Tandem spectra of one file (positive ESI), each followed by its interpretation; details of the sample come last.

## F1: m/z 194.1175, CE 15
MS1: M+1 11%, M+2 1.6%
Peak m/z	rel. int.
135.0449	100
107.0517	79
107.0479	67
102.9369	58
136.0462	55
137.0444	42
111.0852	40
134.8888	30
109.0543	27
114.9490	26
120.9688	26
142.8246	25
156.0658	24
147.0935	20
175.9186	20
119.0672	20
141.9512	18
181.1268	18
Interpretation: Best ion formula, uncertain: C11H16NO2+. Much of the strong signal is not assigned to this ion. Retention 31 s.

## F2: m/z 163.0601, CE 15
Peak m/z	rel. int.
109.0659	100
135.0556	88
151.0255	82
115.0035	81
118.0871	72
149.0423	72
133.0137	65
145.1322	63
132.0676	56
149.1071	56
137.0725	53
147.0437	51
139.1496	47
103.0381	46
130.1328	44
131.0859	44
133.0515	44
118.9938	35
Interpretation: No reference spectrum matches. Formula: undetermined. The spectrum may be mixed. Retention 41 s.

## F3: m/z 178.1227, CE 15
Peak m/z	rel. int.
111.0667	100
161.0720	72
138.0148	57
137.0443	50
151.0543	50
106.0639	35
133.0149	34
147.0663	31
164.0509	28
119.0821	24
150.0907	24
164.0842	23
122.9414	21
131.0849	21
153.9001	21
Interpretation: Best ion formula, uncertain: C11H16NO+. Much of the strong signal is not assigned to this ion. The spectrum may be mixed. Retention 33 s.

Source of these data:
Instrument: Waters SYNAPT G2-S
